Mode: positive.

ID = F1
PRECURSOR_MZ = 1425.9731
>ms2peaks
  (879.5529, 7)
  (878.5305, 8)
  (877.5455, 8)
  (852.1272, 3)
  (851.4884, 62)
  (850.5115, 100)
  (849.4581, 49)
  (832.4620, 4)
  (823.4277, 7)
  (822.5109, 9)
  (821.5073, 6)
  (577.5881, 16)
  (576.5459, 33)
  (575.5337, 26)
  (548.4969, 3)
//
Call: Ion formula probably C77H142NaO17P2+. What was isolated is the M+2 isotope of that ion. Retention 25.1 min.

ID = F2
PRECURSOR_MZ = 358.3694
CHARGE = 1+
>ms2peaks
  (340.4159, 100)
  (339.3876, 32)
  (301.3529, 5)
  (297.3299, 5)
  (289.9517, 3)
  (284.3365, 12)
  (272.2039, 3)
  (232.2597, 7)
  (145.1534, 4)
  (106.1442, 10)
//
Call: Ion formula probably C22H48NO2+. Much of the strong signal is not assigned to this ion. Retention 25.3 min.

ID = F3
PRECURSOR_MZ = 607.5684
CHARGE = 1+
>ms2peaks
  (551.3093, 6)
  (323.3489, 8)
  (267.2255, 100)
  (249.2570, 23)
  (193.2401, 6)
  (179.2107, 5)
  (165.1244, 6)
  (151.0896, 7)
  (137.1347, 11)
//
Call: Composition C39H75O4+; not identified further. A better scan would help confirm this. Much of the strong signal is not assigned to this ion. Retention 25.2 min.

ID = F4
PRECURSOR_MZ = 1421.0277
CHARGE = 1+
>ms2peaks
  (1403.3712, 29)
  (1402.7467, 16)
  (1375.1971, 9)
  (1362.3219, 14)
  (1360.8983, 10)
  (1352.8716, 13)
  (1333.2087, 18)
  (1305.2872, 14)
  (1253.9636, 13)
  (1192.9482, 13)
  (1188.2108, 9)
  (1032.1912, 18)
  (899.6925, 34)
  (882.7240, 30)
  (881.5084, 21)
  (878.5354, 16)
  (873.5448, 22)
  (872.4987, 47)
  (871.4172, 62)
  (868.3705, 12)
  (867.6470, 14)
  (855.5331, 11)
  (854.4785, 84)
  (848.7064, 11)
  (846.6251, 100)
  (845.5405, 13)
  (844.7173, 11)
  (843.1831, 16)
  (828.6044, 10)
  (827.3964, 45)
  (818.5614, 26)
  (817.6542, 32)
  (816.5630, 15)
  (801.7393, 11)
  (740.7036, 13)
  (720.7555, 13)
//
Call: Ion formula probably C77H148NO17P2+. A better scan would help confirm this. Much of the strong signal is not assigned to this ion. Retention 25.6 min.

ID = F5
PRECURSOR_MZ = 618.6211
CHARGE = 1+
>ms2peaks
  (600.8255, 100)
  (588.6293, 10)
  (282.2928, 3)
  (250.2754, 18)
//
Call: Composition C41H80NO2+; not identified further. A better scan would help confirm this. Much of the strong signal is not assigned to this ion. Retention 25.1 min.

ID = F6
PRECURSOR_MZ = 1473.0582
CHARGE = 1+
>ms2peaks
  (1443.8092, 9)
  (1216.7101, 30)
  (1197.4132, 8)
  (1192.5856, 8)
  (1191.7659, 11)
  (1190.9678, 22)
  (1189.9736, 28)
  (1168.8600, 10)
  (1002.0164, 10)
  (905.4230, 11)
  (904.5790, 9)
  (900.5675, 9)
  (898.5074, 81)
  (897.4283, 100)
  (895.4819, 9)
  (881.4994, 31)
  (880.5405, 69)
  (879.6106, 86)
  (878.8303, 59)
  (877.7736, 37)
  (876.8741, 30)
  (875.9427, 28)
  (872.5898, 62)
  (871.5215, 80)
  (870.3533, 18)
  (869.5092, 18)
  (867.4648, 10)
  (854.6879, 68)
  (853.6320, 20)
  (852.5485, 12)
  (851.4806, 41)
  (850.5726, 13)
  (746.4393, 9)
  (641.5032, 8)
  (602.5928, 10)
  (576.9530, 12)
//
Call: Ion formula probably C81H152NO17P2+. Much of the strong signal is not assigned to this ion. Retention 25.6 min.

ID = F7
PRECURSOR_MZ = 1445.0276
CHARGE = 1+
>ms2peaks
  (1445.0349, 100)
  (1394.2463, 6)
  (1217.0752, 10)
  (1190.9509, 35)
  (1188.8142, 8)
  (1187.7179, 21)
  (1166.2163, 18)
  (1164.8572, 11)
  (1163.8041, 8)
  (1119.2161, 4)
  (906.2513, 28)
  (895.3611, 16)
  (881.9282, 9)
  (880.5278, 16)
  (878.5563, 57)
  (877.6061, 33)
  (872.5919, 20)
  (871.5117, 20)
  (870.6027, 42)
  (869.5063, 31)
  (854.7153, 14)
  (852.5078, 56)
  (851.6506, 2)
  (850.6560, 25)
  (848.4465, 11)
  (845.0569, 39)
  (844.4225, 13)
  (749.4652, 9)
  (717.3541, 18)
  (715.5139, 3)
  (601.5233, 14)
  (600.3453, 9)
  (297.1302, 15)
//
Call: Ion formula probably C79H148NO17P2+. Much of the strong signal is not assigned to this ion. Retention 25.1 min.

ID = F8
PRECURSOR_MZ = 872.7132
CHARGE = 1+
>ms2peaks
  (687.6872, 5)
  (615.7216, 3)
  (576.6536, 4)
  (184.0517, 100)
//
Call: Composition C50H99NO8P+; not identified further. A better scan would help confirm this. Retention 25.4 min.

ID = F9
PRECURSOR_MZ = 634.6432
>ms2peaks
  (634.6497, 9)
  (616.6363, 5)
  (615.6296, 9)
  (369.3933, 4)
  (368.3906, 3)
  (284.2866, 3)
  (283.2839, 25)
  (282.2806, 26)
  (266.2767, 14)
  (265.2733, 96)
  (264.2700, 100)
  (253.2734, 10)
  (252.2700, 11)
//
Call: Reads as inorganic or metal-containing ion. A better scan would help confirm this. Retention 25.5 min.

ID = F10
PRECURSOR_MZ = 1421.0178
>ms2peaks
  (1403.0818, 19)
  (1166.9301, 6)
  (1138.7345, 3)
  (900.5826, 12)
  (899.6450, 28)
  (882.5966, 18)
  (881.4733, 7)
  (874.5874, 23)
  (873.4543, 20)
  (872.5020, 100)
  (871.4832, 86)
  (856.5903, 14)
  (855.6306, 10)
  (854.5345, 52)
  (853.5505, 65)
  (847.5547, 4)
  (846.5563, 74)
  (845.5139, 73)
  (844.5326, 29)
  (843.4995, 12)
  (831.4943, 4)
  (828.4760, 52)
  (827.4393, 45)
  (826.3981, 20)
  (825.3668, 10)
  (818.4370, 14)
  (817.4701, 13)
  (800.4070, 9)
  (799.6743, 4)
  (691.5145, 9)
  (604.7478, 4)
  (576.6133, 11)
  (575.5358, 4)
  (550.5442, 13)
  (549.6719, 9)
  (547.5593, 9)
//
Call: Ion formula probably C77H146NO17P2+. What was isolated is the M+2 isotope of that ion. Retention 25.1 min.

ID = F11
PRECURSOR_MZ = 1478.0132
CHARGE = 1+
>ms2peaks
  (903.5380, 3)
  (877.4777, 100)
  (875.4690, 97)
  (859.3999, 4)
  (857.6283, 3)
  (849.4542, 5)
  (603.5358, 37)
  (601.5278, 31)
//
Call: Ion formula probably C81H148NaO17P2+. A better scan would help confirm this. Much of the strong signal is not assigned to this ion. Retention 25.6 min.

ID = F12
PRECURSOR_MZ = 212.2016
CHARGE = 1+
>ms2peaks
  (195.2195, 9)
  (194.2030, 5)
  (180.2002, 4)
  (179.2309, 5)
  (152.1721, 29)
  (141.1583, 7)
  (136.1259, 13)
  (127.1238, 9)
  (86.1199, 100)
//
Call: Ion formula probably C13H26NO+. Much of the strong signal is not assigned to this ion. Retention 25.5 min.

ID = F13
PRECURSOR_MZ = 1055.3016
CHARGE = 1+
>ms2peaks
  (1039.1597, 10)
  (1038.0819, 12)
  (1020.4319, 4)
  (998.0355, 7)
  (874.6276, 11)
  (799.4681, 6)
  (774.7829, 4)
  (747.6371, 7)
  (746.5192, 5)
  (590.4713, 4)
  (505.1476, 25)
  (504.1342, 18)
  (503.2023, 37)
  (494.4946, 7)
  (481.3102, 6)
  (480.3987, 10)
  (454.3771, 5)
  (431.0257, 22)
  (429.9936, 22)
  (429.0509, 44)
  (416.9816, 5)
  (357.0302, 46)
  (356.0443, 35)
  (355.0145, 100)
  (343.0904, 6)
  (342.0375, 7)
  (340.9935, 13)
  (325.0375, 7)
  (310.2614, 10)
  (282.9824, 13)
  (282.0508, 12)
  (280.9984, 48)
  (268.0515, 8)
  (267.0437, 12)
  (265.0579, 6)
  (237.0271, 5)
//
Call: Reads as siloxane background ion. A better scan would help confirm this. Retention 25.3 min.

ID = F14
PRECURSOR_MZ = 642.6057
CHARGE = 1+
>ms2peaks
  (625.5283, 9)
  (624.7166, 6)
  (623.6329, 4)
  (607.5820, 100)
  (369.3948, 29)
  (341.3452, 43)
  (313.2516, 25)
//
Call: Composition C39H80NO5+; not identified further. A better scan would help confirm this. Much of the strong signal is not assigned to this ion. Retention 25.2 min.

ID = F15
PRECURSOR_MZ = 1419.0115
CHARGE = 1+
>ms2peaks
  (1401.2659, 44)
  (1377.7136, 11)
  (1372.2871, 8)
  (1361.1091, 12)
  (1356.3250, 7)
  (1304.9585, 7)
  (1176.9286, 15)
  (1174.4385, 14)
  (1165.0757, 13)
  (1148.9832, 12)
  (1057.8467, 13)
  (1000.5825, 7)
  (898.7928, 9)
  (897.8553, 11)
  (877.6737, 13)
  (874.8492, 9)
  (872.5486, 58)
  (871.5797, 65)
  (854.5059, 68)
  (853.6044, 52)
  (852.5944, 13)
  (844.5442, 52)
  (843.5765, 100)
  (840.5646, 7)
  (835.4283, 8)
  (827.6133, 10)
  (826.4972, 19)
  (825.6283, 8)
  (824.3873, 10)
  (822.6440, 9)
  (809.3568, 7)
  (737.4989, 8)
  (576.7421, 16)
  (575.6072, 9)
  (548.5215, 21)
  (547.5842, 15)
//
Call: Ion formula probably C77H146NO17P2+. Much of the strong signal is not assigned to this ion. Retention 25.4 min.

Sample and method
Source: Homo sapiens
Instrument: LTQ Orbitrap Velos
Time: 48 h
Material: cells
Strain: HEK293T
Data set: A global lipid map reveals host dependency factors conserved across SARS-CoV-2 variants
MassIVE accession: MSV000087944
